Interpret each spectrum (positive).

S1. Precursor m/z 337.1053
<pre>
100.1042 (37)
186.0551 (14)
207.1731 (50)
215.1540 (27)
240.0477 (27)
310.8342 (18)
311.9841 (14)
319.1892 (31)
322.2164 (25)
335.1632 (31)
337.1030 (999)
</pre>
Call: Ion formula probably C18H18NaO5+. This ion alone may not settle the call. Elutes at 133 s.

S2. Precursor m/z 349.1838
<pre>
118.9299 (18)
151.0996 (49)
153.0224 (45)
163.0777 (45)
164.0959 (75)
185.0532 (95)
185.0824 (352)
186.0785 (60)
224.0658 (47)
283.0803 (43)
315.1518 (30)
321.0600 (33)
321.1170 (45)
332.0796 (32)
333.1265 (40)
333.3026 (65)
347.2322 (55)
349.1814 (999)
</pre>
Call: Composition C14H30NaO8+; not identified further. This ion alone may not settle the call. Elutes at 137 s.

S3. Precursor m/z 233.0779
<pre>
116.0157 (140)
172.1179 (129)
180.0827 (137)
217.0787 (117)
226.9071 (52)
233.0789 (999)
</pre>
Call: Ion formula probably C11H14NaO4+. This scan alone may not settle the call. Elutes at 154 s.

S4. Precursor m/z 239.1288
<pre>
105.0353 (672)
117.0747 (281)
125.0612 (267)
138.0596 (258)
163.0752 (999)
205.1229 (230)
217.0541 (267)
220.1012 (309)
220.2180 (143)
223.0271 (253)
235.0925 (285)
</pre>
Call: Composition C13H19O4+; not identified further. This scan alone may not settle the call. Elutes at 163 s.

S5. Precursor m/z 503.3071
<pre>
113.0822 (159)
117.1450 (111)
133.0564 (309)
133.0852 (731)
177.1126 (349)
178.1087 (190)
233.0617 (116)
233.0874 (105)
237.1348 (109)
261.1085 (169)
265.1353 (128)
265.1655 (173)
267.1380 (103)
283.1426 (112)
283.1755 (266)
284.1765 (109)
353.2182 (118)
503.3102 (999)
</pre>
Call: Composition C22H47O12+; not identified further. This scan alone may not settle the call. Elutes at 166 s.

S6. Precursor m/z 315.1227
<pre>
105.0335 (114) [C7H5O+]
139.0817 (20)
148.9164 (38)
149.0583 (999) [C9H9O2+ (C9H10O3 lost)]
150.0482 (38)
150.0676 (101)
151.0641 (45)
155.1009 (27)
183.1385 (24)
185.0515 (48)
203.1419 (22)
211.0730 (23)
295.1353 (25)
298.1802 (20)
313.1394 (31)
</pre>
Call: [M+H]+ of C18H18O5; best candidate, uncertain: Diethylene glycol dibenzoate, O=C(OCCOCCOC(=O)c1ccccc1)c1ccccc1. This scan alone may not settle the call. Estimated probability 0.60. Elutes at 167 s.
Chance of each structure for C18H18O5 [M+H]+: 0.60 Diethylene glycol dibenzoate, O=C(OCCOCCOC(=O)c1ccccc1)c1ccccc1 | 0.40 none of these

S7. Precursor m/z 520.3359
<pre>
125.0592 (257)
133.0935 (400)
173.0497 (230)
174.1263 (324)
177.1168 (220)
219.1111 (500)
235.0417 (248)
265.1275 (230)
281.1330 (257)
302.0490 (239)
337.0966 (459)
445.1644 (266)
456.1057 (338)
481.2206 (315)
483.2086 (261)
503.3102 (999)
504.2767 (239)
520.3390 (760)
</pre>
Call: Ion formula probably C22H50NO12+. This scan alone may not settle the call. Elutes at 167 s.

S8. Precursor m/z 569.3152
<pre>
135.0848 (20)
161.0998 (20)
167.0635 (18)
187.0526 (18)
201.0922 (23) [C13H13O2+]
228.1347 (17)
229.1449 (17) [C12H21O4+]
233.1204 (18)
249.1113 (148)
250.1164 (66)
251.1328 (28)
252.1333 (20)
254.0222 (18)
267.1164 (49)
269.1400 (18) [C14H21O5+]
303.0849 (18)
327.0970 (21)
569.3127 (999) [C24H50NaO13+ (precursor)]
</pre>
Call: [M+Na]+ of C24H50O13; best candidate, uncertain: dodecaethylene glycol, OCCOCCOCCOCCOCCOCCOCCOCCOCCOCCOCCOCCO. This ion alone may not settle the call. Estimated probability 0.66. Elutes at 171 s.

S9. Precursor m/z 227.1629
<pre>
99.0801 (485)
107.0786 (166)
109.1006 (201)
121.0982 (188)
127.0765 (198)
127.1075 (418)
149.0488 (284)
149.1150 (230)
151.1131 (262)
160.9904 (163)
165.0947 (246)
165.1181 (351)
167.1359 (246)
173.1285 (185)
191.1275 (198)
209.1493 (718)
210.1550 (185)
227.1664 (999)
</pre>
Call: Ion formula probably C13H23O3+. Elutes at 174 s.

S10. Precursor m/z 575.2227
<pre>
103.0399 (211) [C4H7O3+]
137.0260 (140)
167.0413 (165)
173.1318 (124)
175.0981 (194) [C8H15O4+]
176.1172 (194)
220.1104 (157)
243.0431 (157)
249.0972 (140)
263.0973 (213)
337.0964 (405)
341.2180 (132)
361.0589 (154) [C17H13O9+]
365.1340 (999) [C20H22NaO5+]
366.1237 (211)
387.1487 (184)
523.3126 (224)
554.2245 (151)
</pre>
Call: Ion formula probably C31H36NaO9+. This scan alone may not settle the call. Estimated probability 0.73. Elutes at 175 s.

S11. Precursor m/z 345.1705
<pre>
97.0664 (100) [C6H9O+]
105.0357 (238)
137.0394 (195)
137.0566 (202)
163.0427 (106)
163.0747 (999) [C10H11O2+ (C10H14O3 lost)]
172.0620 (72)
181.0303 (72)
181.0546 (82)
185.0382 (71)
235.0869 (75)
258.1827 (73)
264.1100 (71)
295.1283 (119)
309.1498 (82) [C20H21O3+ (2 H2O lost)]
309.1787 (71)
327.1645 (205)
328.1203 (93)
</pre>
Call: Ion formula probably C20H25O5+. Estimated probability 0.63. Elutes at 178 s.

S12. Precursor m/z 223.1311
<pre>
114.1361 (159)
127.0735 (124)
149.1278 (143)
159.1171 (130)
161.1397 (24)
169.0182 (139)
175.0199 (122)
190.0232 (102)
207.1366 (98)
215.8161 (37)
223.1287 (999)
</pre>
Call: Neutral losses: CH2O2 + H2O to 159.1171. Fragments with one fitting formula: 161.1397 C6H17N4O+. Elutes at 180 s.

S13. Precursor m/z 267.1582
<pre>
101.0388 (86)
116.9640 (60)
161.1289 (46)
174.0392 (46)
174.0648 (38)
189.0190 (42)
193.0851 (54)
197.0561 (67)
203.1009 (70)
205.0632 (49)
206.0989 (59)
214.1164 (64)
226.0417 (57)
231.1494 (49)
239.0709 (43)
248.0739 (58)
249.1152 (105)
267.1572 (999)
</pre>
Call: Ion formula probably C15H23O4+. This scan alone may not settle the call. Elutes at 183 s.

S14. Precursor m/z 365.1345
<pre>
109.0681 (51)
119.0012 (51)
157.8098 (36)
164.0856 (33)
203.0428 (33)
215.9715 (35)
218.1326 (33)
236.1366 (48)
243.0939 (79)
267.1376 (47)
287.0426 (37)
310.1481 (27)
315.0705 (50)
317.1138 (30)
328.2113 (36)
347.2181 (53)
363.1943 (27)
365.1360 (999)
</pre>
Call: Composition C20H22NaO5+; not identified further. This ion alone may not settle the call. Elutes at 184 s.

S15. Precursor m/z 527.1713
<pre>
181.0513 (999) [C9H9O4+]
185.0799 (192) [C9H13O4+]
199.0690 (136)
206.0518 (114)
221.1204 (114)
229.0832 (130)
299.1452 (108) [C22H19O+]
310.0451 (110)
325.0829 (166)
337.0968 (446) [C9H21O13+ (C15H10 lost)]
338.1078 (120)
343.0862 (174) [C11H19O12+ (C13H12O lost)]
364.1450 (106)
365.1230 (158) [C18H21O8+ (C6H10O5 lost)]
389.0900 (114)
399.0816 (106)
404.1495 (164)
510.2207 (108)
</pre>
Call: C24H31O13+; most likely C24H30O13 as [M+H]+. No structure assigned. This scan alone may not settle the call. Estimated probability 0.76. Elutes at 184 s.
Chance of each structure for C24H30O13 [M+H]+: 0.15 COc1cc(C(=O)OCC2OC(Oc3cc(OC)c(OC)c(OC)c3)C(O)C(O)C2O)cc(OC)c1O | 0.03 COc1cc(OC)c(OC2OC(COC(=O)c3cc(OC)c(O)c(OC)c3)C(O)C(O)C2O)c(OC)c1 (in silico) | 0.82 none of these

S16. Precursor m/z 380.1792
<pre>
93.0398 (82)
97.1045 (174)
122.1069 (74)
125.0678 (101)
125.0899 (140)
164.0899 (79)
172.0955 (70) [C8H14NO3+]
189.0739 (141)
189.1135 (559) [C9H17O4+ (C9H9N3O2 lost)]
190.1156 (486)
191.1165 (162)
211.0507 (81)
211.1031 (135)
248.1402 (999) [C13H18N3O2+ (C5H8O4 lost)]
249.1443 (252)
276.1332 (70) [C14H18N3O3+ (C4H8O3 lost)]
378.1857 (78)
380.1829 (253) [C18H26N3O6+ (precursor)]
</pre>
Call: [M+H]+ of C18H25N3O6; best candidate, uncertain: CCCCCC(=O)Cc1cnc2ccn(C3OC(CO)C(O)C3O)c(=O)n12. This scan alone may not settle the call. Estimated probability 0.56. Elutes at 186 s.
Chance of each structure for C18H25N3O6 [M+H]+: 0.56 CCCCCC(=O)Cc1cnc2ccn(C3OC(CO)C(O)C3O)c(=O)n12 | 0.44 none of these

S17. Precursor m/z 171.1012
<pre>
79.0452 (94)
83.0714 (131)
83.0847 (110) [C6H11+ (C3H4O3 lost)]
91.0524 (138)
97.0037 (117)
97.0802 (145)
97.1000 (675) [C7H13+ (C2H2O3 lost)]
101.0002 (73)
107.0766 (60)
113.0824 (186)
125.0961 (999) [C8H13O+ (CH2O2 lost)]
136.0820 (177)
153.0934 (276)
155.1130 (92)
166.1212 (76)
</pre>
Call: Ion formula probably C9H15O3+. Estimated probability 0.67. Elutes at 187 s.
Chance of each structure for C9H14O3 [M+H]+: 0.06 3,3,4-trimethyloxepane-2,7-dione, CC1CCC(=O)OC(=O)C1(C)C | 0.04 3,3,4,5-tetramethyloxane-2,6-dione, CC1C(=O)OC(=O)C(C)(C)C1C | 0.90 none of these

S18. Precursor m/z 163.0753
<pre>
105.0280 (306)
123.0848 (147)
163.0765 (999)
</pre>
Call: Ion formula probably C10H11O2+. This scan alone may not settle the call. Elutes at 196 s.

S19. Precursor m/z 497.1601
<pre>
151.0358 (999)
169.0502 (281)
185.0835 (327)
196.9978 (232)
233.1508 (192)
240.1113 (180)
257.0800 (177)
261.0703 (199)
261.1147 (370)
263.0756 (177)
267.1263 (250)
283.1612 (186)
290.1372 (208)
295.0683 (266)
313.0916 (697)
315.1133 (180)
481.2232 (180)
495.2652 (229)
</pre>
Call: Ion formula probably C23H29O12+. This scan alone may not settle the call. Some main peaks are unassigned, so the spectrum may be mixed. Elutes at 200 s.

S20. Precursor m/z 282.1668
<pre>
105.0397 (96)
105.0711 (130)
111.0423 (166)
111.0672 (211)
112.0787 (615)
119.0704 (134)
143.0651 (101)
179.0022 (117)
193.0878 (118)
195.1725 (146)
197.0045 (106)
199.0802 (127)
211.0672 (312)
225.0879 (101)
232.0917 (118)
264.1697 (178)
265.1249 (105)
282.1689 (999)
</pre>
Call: Ion formula probably C15H24NO4+. The call may need more than this one scan. Elutes at 205 s.

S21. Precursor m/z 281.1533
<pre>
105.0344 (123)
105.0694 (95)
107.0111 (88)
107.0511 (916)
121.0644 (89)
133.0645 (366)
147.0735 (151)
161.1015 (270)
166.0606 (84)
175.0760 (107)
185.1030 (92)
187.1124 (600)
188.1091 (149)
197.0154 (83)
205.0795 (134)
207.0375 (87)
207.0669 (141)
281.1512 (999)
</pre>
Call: Ion formula probably C19H21O2+. Elutes at 209 s.

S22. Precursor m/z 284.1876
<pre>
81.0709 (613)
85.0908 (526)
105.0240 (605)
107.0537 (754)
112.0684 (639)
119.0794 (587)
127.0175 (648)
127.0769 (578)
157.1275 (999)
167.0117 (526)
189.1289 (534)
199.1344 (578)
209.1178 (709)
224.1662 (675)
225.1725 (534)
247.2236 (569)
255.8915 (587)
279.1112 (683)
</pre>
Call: Ion formula probably C15H26NO4+. This scan alone may not settle the call. Elutes at 214 s.

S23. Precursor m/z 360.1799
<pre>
86.0914 (105)
97.1055 (122)
105.0339 (141) [C7H5O+]
109.1012 (103) [C8H13+]
139.0870 (162)
153.0953 (95)
163.0742 (999) [C10H11O2+ (C10H15NO3 lost)]
190.1271 (103)
196.1180 (105) [C7H18NO5+ (C13H8 lost)]
208.1138 (124) [C15H14N+ (C5H12O5 lost)]
210.1401 (97)
227.1535 (129)
239.0963 (118)
244.1668 (99)
273.1263 (105)
307.1874 (162)
358.1589 (118)
358.2108 (95)
</pre>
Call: Ion formula probably C20H26NO5+. This scan alone may not settle the call. Estimated probability 0.86. Elutes at 214 s.
Chance of each structure for C20H22O5 [M+NH4]+: 0.30 Di(propylene glycol) dibenzoate, CC(COCC(C)OC(=O)c1ccccc1)OC(=O)c1ccccc1 | 0.04 2-(2-benzoyloxypropoxy)propyl benzoate, CC(COC(=O)c1ccccc1)OCC(C)OC(=O)c1ccccc1 | 0.04 3-(2-benzoyloxypropoxy)propyl benzoate, CC(COCCCOC(=O)c1ccccc1)OC(=O)c1ccccc1 | 0.62 none of these

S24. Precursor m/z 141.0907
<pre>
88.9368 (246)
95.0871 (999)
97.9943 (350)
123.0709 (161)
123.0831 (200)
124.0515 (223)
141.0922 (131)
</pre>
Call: Composition C8H13O2+; not identified further. Elutes at 218 s.

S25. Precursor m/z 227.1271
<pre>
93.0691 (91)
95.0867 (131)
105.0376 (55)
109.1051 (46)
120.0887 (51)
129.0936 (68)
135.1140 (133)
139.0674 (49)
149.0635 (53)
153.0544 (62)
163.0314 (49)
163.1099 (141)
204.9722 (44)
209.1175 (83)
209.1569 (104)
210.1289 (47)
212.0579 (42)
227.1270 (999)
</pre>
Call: Ion formula probably C12H19O4+. Elutes at 220 s.

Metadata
Species: Homo sapiens
Instrument: maXis
This injection: treatment: decomposition of donor body outdoors; method: reverse phase C18, positive ESI, maXis II; clinical group: deceased; extract: 80% methanol; material: skin swab
Project: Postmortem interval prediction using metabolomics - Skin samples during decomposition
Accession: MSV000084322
